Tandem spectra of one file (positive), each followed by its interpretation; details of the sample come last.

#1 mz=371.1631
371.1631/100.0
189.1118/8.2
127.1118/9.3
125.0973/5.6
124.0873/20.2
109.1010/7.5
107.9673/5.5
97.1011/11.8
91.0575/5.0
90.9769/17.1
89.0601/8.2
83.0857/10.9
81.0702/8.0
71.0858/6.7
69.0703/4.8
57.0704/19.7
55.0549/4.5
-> By mass alone: 109.1010 C8H13+, 97.1011 C7H13+, 89.0601 C4H9O2+, 83.0857 C6H11+, 81.0702 C6H9+, 71.0858 C5H11+, 69.0703 C5H9+, 57.0704 C4H9+, 55.0549 C4H7+. Commonly read as 89.0601 (polyethylene glycol unit), though other structures fit. Retention time: 263 s.

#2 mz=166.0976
166.0976/35.2 precursor
150.0661/1.6
149.0711/1.5
148.0870/5.4 C8H10N3+ (H2O lost)
143.9969/6.1
142.9674/1.2
125.9864/4.5
125.0905/6.3
125.0822/7.2
125.0710/9.1 C6H9N2O+ (C2H3N lost)
124.0871/100.0 C6H10N3+ (C2H2O lost)
120.9810/4.3
107.0604/3.4
105.0336/3.8
102.9704/14.8
85.0399/1.5
84.9599/80.4
84.0446/3.0
83.0606/5.2 C4H7N2+ (C4H5NO lost)
59.0609/2.3
-> Best ion formula, uncertain: C8H12N3O+. Estimated probability 0.68. Retention time: 267 s.
Ranked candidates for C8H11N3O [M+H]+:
- N-(4,6-dimethylpyrimidin-2-yl)acetamide, CC(=O)Nc1nc(C)cc(C)n1 0.04
- 1-(4,6-dimethyl-1,3,5-triazin-2-yl)propan-2-one, CC(=O)Cc1nc(C)nc(C)n1 0.03
- N-(2,6-dimethylpyrimidin-4-yl)acetamide, CC(=O)Nc1cc(C)nc(C)n1 (in silico) 0.03
- none of these 0.90

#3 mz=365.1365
365.1364/100.0 precursor
195.1226/5.0
133.0858/4.2
121.0507/2.0
90.9766/9.4
89.0598/10.6
80.9479/3.1
71.0859/3.6 C5H11+
65.0208/2.0
57.0705/3.8 C4H9+
-> C20H22NaO5+; most likely C20H22O5 as [M+Na]+. No structure assigned. This scan alone may not settle the call. Estimated probability 0.76. Retention time: 269 s.

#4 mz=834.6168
447.3457/3.2
221.1394/2.4
177.1122/13.2 C8H17O4+
133.0860/58.5 C6H13O3+
117.0910/8.3 C6H13O2+
113.1323/1.8
111.1165/1.9
99.1168/2.0
97.1013/1.8
90.0629/2.5
89.0598/100.0 C4H9O2+
87.0442/15.7 C4H7O2+
85.1014/21.1 C6H13+
83.0856/2.3
81.8961/1.4
73.0651/6.8 C4H9O+
71.0859/31.3 C5H11+
69.0703/8.2 C5H9+
57.0704/39.3 C4H9+
52.9406/1.3
-> C41H88NO15+; most likely C41H84O15 as [M+NH4]+. No structure assigned. Estimated probability 0.83. Retention time: 270 s.
Ranked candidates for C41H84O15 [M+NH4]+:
- CCCCCCCCCCCCCOCCOCCOCCOCCOCCOCCOCCOCCOCCOCCOCCOCCOCCOCCO 0.28
- CC(C)CCCCCCCCCCOCCOCCOCCOCCOCCOCCOCCOCCOCCOCCOCCOCCOCCOCCO 0.06
- none of these 0.66

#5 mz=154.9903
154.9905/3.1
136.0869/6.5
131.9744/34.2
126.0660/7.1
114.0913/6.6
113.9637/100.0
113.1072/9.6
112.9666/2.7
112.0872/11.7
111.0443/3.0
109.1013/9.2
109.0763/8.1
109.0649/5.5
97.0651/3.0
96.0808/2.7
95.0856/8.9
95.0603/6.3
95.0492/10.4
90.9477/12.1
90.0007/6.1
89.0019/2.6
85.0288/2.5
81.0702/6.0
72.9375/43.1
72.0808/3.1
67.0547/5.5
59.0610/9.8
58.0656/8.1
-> Probably not a sample metabolite as such: iron adduct ion, FeC4H7N2O+. Estimated probability 0.96. Retention time: 272 s.

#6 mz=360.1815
319.2255/12.7
164.0787/8.9
163.0756/100.0 C10H11O2+ (C10H15NO3 lost)
162.9985/2.9
156.9486/2.4
109.9463/1.6
106.0372/1.7
105.0335/36.0 C7H5O+
90.9766/2.3
80.9479/3.2
-> [M+NH4]+ of C20H22O5; best candidate, uncertain: Di(propylene glycol) dibenzoate, CC(COCC(C)OC(=O)c1ccccc1)OC(=O)c1ccccc1. Estimated probability 0.62. Retention time: 272 s.
Ranked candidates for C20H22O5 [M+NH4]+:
- Di(propylene glycol) dibenzoate, CC(COCC(C)OC(=O)c1ccccc1)OC(=O)c1ccccc1 0.62
- 2-(2-benzoyloxypropoxy)propyl benzoate, CC(COC(=O)c1ccccc1)OCC(C)OC(=O)c1ccccc1 0.14
- 2-(1-benzoyloxypropan-2-yloxy)propyl benzoate, CC(COC(=O)c1ccccc1)OC(C)COC(=O)c1ccccc1 0.06
- 3-(3-benzoyloxypropoxy)propyl benzoate, O=C(OCCCOCCCOC(=O)c1ccccc1)c1ccccc1 0.04
- none of these 0.14

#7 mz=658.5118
641.4855/1.1
459.2783/1.3
447.3467/4.3
315.2890/1.3
221.1385/3.1
177.1123/17.9 C8H17O4+
161.1178/2.4
134.0894/3.5
133.0860/62.1 C6H13O3+
131.0704/3.4
117.0911/7.5 C6H13O2+
113.1327/3.3
111.1168/3.5
107.0704/2.5
99.1167/4.1 C7H15+
97.1014/2.8
90.0632/4.0
89.0598/100.0 C4H9O2+
87.0443/9.0 C4H7O2+
86.1045/1.2
85.1014/28.8 C6H13+
83.0860/2.4
73.0651/6.3 C4H9O+
72.0893/1.2
71.0859/36.9 C5H11+
69.0702/6.2 C5H9+
58.0737/1.1
57.0704/38.8 C4H9+
-> Tentatively C13-Alcohol-10-ethoxylate, CCCCCCCCCCCCCOCCOCCOCCOCCOCCOCCOCCOCCOCCOCCO or a related isomer (C33H68O11, [M+NH4]+). Estimated probability 0.53. Retention time: 273 s.
Ranked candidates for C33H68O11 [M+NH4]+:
- C13-Alcohol-10-ethoxylate, CCCCCCCCCCCCCOCCOCCOCCOCCOCCOCCOCCOCCOCCOCCO 0.38
- CC(C)CCCCCCCCCCOCCOCCOCCOCCOCCOCCOCCOCCOCCOCCO 0.04
- none of these 0.58

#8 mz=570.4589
570.4560/3.7 precursor
554.4369/3.3
553.4319/4.8 C29H61O9+ (NH3 lost)
447.3448/4.8
371.2276/5.1 C16H35O9+ (C13H29N lost)
327.2008/1.7
283.1751/3.5
221.1390/3.7
177.1122/16.8 C8H17O4+
134.0891/3.3
133.0860/67.1 C6H13O3+
131.0702/1.7
117.0910/4.3 C6H13O2+
113.1333/2.6
111.1168/4.2 C8H15+
99.1171/3.0
97.1012/3.8
90.0633/4.0
89.0598/100.0 C4H9O2+
87.0441/6.8 C4H7O2+
86.1047/1.3
85.1014/31.4 C6H13+
83.0857/3.4
73.0651/3.5
71.0859/45.6 C5H11+
69.0702/5.4 C5H9+
58.0737/1.7
57.0704/48.0 C4H9+
-> Tentatively CCCCCCCCCCCCCOCCOCCOCCOCCOCCOCCOCCOCCO or a related isomer (C29H60O9, [M+NH4]+). Estimated probability 0.52. Retention time: 273 s.
Ranked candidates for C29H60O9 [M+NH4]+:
- CCCCCCCCCCCCCOCCOCCOCCOCCOCCOCCOCCOCCO 0.41
- CC(C)CCCCCCCCCCOCCOCCOCCOCCOCCOCCOCCOCCO 0.10
- none of these 0.49

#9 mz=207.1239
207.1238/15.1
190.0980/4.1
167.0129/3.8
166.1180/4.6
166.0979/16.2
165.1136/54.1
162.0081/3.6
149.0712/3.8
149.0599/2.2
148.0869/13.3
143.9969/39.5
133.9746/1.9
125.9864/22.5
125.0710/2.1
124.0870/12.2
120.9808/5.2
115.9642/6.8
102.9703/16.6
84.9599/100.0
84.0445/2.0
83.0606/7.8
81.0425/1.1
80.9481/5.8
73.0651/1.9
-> Composition C10H15N4O+; not identified further. This scan alone may not settle the call. Much of the strong signal is not assigned to this ion. Retention time: 275 s.

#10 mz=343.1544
164.0788/11.9
163.0755/100.0 C10H11O2+ (C10H12O3 lost)
133.0858/1.6
106.0367/3.3
105.0336/62.6 C7H5O+
95.0494/1.2
90.9766/2.1
89.0598/2.2
81.0704/1.1
80.9480/8.0
-> [M+H]+ of C20H22O5; best candidate, uncertain: Di(propylene glycol) dibenzoate, CC(COCC(C)OC(=O)c1ccccc1)OC(=O)c1ccccc1. Estimated probability 0.61. Retention time: 276 s.
Ranked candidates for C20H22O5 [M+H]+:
- Di(propylene glycol) dibenzoate, CC(COCC(C)OC(=O)c1ccccc1)OC(=O)c1ccccc1 0.61
- 2-(2-benzoyloxypropoxy)propyl benzoate, CC(COC(=O)c1ccccc1)OCC(C)OC(=O)c1ccccc1 0.11
- 3-(3-benzoyloxypropoxy)propyl benzoate, O=C(OCCCOCCCOC(=O)c1ccccc1)c1ccccc1 0.10
- 2-(1-benzoyloxypropan-2-yloxy)propyl benzoate, CC(COC(=O)c1ccccc1)OC(C)COC(=O)c1ccccc1 0.09
- none of these 0.09

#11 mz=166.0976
166.0976/34.3 precursor
150.0660/1.7
149.0711/1.7
148.0869/6.2 C8H10N3+ (H2O lost)
143.9970/2.9
126.0664/1.0
125.9862/1.8
125.0905/6.2
125.0823/6.5
125.0710/8.4 C6H9N2O+ (C2H3N lost)
124.0870/100.0 C6H10N3+ (C2H2O lost)
120.9808/2.2
107.0605/3.4
105.0337/3.6
102.9704/6.7
85.0400/1.5
84.9599/39.2
84.0446/3.2
83.0606/5.9 C4H7N2+ (C4H5NO lost)
59.0609/2.4
-> C8H12N3O+; most likely C8H11N3O as [M+H]+. No structure assigned. Estimated probability 0.87. Retention time: 279 s.
Ranked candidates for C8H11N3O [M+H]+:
- N-(2,4-diaminophenyl)acetamide, CC(=O)Nc1ccc(N)cc1N 0.08
- CC(=O)Nc1cnc(C)nc1C (in silico) 0.05
- N-(2,5-dimethylpyrimidin-4-yl)acetamide, CC(=O)Nc1nc(C)ncc1C (in silico) 0.03
- none of these 0.84

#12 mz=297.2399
297.2398/100.0 precursor
184.0037/1.7
162.9981/2.2
137.1337/1.6
135.1164/2.2 C10H15+ (C6H19NaO3 lost)
123.1171/1.9 C9H15+ (C7H19NaO3 lost)
121.8895/1.7
121.1005/2.1 C9H13+ (C7H21NaO3 lost)
109.1013/2.0 C8H13+ (C8H21NaO3 lost)
97.0648/2.1 C6H9O+
95.0857/3.5 C7H11+
93.0703/1.7 C7H9+
91.9291/1.6
90.9768/9.5
87.0443/3.7 C4H7O2+
85.1021/1.4 C6H13+
83.0859/3.7 C6H11+
82.9451/3.8
81.0702/3.4 C6H9+
80.9482/11.7
71.0858/3.3 C5H11+
69.0702/6.3 C5H9+
60.0449/2.0
57.0705/8.0 C4H9+
-> Composition C16H34NaO3+; not identified further. Another ion of the same compound would help confirm this. Estimated probability 0.97. Retention time: 282 s.

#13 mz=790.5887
447.3477/6.3
271.2625/2.0
221.1389/1.9
194.9816/1.2
183.2108/2.5
177.1122/19.8 C8H17O4+
175.0968/1.9
134.0893/1.5
133.0860/55.6 C6H13O3+
131.0701/2.9
130.0697/1.3
117.0910/9.9 C6H13O2+
111.1168/1.5
99.1168/4.5 C7H15+
97.1015/1.6
90.0634/2.0
89.0598/100.0 C4H9O2+
88.0477/1.0
87.0442/19.4 C4H7O2+
85.1014/16.3 C6H13+
73.0649/9.1 C4H9O+
71.0859/31.1 C5H11+
69.0704/1.8
64.9780/1.4
59.0497/2.4
58.0421/1.1
57.0704/32.2 C4H9+
-> C39H84NO14+; most likely C39H80O14 as [M+NH4]+. No structure assigned. Estimated probability 0.90. Retention time: 283 s.
Ranked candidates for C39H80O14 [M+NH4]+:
- CCCCCCCCCCCCCOCCOCCOCCOCCOCCOCCOCCOCCOCCOCCOCCOCCOCCO 0.26
- CC(C)CCCCCCCCCCOCCOCCOCCOCCOCCOCCOCCOCCOCCOCCOCCOCCOCCO 0.05
- none of these 0.69

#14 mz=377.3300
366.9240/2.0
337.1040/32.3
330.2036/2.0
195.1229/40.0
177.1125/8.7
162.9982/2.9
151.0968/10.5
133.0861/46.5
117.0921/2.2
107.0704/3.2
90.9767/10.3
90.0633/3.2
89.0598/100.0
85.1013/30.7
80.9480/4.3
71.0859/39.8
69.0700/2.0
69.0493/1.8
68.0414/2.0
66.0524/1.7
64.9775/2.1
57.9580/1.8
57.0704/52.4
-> By mass alone: 89.0598 C4H9O2+, 85.1013 C6H13+, 71.0859 C5H11+, 57.0704 C4H9+. Commonly read as 89.0598 (polyethylene glycol unit), though other structures fit. Retention time: 285 s.

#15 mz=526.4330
510.4051/2.0
509.4055/7.2 C27H57O8+ (NH3 lost)
447.3469/3.5
328.2050/2.3
327.2015/15.2 C14H31O8+ (C13H29N lost)
315.2892/1.7
283.1755/2.9
239.1488/3.3
221.1384/3.2
183.2105/3.7
177.1123/17.0
134.0893/3.2
133.0860/60.3
117.0911/4.0
113.1325/2.8
107.0702/1.8
99.1169/3.9
97.1014/2.6
90.0632/4.4
89.0598/100.0
87.0442/4.4 C4H7O2+
85.1014/20.5 C6H13+
83.0858/2.2
73.0651/3.8
73.0287/4.2 C3H5O2+
71.0859/32.4 C5H11+
69.0703/2.5
57.0704/30.8 C4H9+
-> Tentatively CCCCCCCCCCCCCOCCOCCOCCOCCOCCOCCOCCO or a related isomer (C27H56O8, [M+NH4]+). Estimated probability 0.69. Retention time: 286 s.
Ranked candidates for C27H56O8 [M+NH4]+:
- CCCCCCCCCCCCCOCCOCCOCCOCCOCCOCCOCCO 0.69
- CC(C)CCCCCCCCCCOCCOCCOCCOCCOCCOCCOCCO 0.04
- none of these 0.27

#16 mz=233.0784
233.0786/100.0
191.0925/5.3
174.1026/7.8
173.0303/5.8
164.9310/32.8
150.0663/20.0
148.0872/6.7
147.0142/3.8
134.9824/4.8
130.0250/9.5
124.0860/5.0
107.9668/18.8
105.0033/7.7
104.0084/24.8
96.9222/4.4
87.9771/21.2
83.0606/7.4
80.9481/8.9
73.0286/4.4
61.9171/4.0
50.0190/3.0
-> Composition C11H14NaO4+; not identified further. Another ion of the same compound would help confirm this. Retention time: 287 s.

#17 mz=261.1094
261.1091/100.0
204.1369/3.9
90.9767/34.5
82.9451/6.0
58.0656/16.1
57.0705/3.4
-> Best ion formula, uncertain: C13H18NaO4+. Another ion of the same compound would help confirm this. Retention time: 288 s.

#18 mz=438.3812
422.3558/3.4
421.3528/13.3 C23H49O6+ (NH3 lost)
271.2616/2.0
240.1527/4.5
239.1490/37.5 C10H23O6+ (C13H29N lost)
195.1229/3.4
183.2110/1.2
177.1124/10.6
151.0966/5.3 C6H15O4+
134.0893/3.7
133.0860/61.1
117.0910/1.4
113.1324/1.6
111.1167/1.5
107.0702/2.0
99.1169/2.9
97.1012/2.2
90.9767/1.2
90.0631/4.0
89.0598/100.0
87.0444/1.7
85.1014/16.5 C6H13+
83.0860/1.7
73.0651/2.9
73.0287/2.7
71.0859/23.9 C5H11+
69.0703/1.3
57.0704/23.2 C4H9+
-> C23H52NO6+; most likely C23H48O6 as [M+NH4]+. No structure assigned. Estimated probability 0.90. Retention time: 290 s.
Ranked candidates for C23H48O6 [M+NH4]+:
- 2-[2-[2-[2-(2-tridecoxyethoxy)ethoxy]ethoxy]ethoxy]ethanol, CCCCCCCCCCCCCOCCOCCOCCOCCOCCO 0.30
- CCCCCCCCCCCC(C)OCCOCCOCCOCCOCCO (in silico) 0.07
- none of these 0.63

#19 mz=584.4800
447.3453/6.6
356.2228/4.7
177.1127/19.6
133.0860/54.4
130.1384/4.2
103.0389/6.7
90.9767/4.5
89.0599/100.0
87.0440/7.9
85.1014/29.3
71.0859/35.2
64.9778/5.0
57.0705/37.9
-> By mass alone: 103.0389 C4H7O3+, 89.0599 C4H9O2+, 87.0440 C4H7O2+, 85.1014 C6H13+, 71.0859 C5H11+, 57.0705 C4H9+. Commonly read as 89.0599 (polyethylene glycol unit), though other structures fit. Retention time: 290 s.

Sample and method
MS platform: Q Exactive
This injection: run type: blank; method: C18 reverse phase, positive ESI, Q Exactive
Tags: SEED, untargeted metabolomics, fecal
MassIVE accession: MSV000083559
